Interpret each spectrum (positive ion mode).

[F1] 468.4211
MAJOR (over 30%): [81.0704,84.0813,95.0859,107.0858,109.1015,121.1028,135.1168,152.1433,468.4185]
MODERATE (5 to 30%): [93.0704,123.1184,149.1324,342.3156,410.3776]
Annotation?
Ion C32H54NO+, likely [M+H]+ of C32H53NO; structure open. Likely class: Prenol lipids. Elutes at 409 s.
Fragment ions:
  m/z 81.0704 C6H9+
  m/z 84.0813 C5H10N+
  m/z 93.0704 C7H9+
  m/z 95.0859 C7H11+
  m/z 107.0858 C8H11+
  m/z 109.1015 C8H13+
  m/z 135.1168 C10H15+
  m/z 149.1324 C11H17+
  m/z 152.1433 C10H18N+
  m/z 342.3156 C24H40N+
  m/z 410.3776 C29H48N+ (C3H6O lost)
  m/z 468.4185 precursor

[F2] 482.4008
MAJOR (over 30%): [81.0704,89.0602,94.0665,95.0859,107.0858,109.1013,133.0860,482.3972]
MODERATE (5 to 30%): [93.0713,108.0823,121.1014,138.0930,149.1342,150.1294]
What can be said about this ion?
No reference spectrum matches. Formula: undetermined. By mass alone: 133.0860 C6H13O3+, 121.1014 C9H13+, 109.1013 C8H13+, 107.0858 C8H11+, 95.0859 C7H11+, 89.0602 C4H9O2+, 81.0704 C6H9+. Commonly read as 133.0860 (polyethylene glycol unit), 89.0602 (polyethylene glycol unit), though other structures fit. Elutes at 410 s.

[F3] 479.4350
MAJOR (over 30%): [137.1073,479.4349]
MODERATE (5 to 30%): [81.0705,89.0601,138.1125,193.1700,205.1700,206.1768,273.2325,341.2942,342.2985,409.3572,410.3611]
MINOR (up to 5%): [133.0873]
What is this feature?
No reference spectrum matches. Candidate ion formulas, none certain: C33H55N2+ (score 0.43, explains 54%). By mass alone: 137.1073 C8H13N2+, 89.0601 C4H9O2+, 81.0705 C6H9+. Elutes at 411 s.

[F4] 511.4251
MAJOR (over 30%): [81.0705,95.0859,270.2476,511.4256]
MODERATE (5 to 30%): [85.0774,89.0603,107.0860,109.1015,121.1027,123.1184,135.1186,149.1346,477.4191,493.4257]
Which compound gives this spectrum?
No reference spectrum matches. Formula: undetermined. By mass alone: 109.1015 C8H13+, 107.0860 C8H11+, 95.0859 C7H11+, 89.0603 C4H9O2+, 81.0705 C6H9+. Commonly read as 89.0603 (polyethylene glycol unit), though other structures fit. Elutes at 411 s.

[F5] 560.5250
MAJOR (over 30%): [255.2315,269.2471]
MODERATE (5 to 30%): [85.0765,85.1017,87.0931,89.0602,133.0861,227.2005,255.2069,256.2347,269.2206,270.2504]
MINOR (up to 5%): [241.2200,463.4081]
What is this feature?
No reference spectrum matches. Candidate ion formulas, none certain: C33H70NO5+ (score 0.76, explains 49%). The first would be C33H66O5 as [M+NH4]+. Under C33H70NO5+: peaks explained: 269.2471 C17H33O2+, 255.2315 C16H31O2+, 227.2005 C14H27O2+, 85.1017 C6H13+. Elutes at 416 s.

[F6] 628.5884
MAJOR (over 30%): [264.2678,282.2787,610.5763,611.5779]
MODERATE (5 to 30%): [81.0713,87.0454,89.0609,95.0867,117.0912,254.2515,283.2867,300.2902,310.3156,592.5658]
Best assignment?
Probably Cer 38:0;O4, C38H77NO5, as [M+H]+. Elutes at 424 s.
Fragment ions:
  m/z 117.0912 C6H13O2+
  m/z 264.2678 C18H34N+
  m/z 282.2787 C18H36NO+
  m/z 300.2902 C18H38NO2+
  m/z 592.5658 C38H74NO3+ (2 H2O lost)
  m/z 610.5763 C38H76NO4+ (H2O lost)

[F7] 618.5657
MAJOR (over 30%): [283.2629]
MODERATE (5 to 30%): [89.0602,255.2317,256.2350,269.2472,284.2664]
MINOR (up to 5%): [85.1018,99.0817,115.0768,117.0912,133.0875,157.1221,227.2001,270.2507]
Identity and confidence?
Ion C36H76NO6+, likely [M+NH4]+ of C36H72O6; structure open. Likely class: Fatty Acyls. Elutes at 445 s.
Chance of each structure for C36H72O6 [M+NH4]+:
  2-[2-[2-(2-dodecoxyethoxy)ethoxy]ethoxy]ethyl hexadecanoate, CCCCCCCCCCCCCCCC(=O)OCCOCCOCCOCCOCCCCCCCCCCCC (26%)
  CCCCCCCCCCCCCCCCCCCCCCCCCCCC(=O)OCCOCCOCCOCCO (in silico) (9%)
  none of these (65%)
Fragment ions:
  m/z 117.0912 C6H13O2+
  m/z 255.2317 C16H31O2+
  m/z 269.2472 C17H33O2+
  m/z 283.2629 C18H35O2+

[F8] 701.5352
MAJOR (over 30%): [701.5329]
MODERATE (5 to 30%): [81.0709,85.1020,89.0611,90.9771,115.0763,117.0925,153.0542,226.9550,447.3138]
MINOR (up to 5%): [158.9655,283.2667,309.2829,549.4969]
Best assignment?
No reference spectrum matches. Formula: undetermined. By mass alone: 85.1020 C6H13+. Elutes at 454 s.

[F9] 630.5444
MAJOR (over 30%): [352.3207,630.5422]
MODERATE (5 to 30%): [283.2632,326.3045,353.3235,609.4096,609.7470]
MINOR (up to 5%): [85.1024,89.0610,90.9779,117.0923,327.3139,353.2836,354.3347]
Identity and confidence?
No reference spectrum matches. Candidate ion formulas, none certain: C40H72NO4+ (score 0.56, explains 46%). Under C40H72NO4+: main product ions: 352.3207 C22H42NO2+, 326.3045 C20H40NO2+, 283.2632 C18H35O2+. Elutes at 461 s.

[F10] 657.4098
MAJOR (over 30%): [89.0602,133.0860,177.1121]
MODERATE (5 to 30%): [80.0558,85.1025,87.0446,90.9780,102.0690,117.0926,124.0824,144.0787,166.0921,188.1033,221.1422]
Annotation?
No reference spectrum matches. Formula: undetermined. By mass alone: 133.0860 C6H13O3+, 89.0602 C4H9O2+, 87.0446 C4H7O2+. Commonly read as 133.0860 (polyethylene glycol unit), 89.0602 (polyethylene glycol unit), though other structures fit. Elutes at 468 s.

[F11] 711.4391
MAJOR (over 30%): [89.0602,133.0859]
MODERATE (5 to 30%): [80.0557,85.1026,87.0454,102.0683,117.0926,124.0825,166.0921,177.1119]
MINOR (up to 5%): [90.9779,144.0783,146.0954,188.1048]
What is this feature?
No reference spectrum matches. Formula: undetermined. By mass alone: 133.0859 C6H13O3+, 89.0602 C4H9O2+. Commonly read as 133.0859 (polyethylene glycol unit), 89.0602 (polyethylene glycol unit), though other structures fit. Elutes at 469 s.

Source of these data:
Species: Homo sapiens
MS platform: Q Exactive
Preparation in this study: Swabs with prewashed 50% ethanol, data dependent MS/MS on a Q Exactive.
Extract: 50% ethanol swab
Material: skin or object surface swab
Study: MS Group 4 Person 4.1 through 4.4
Repository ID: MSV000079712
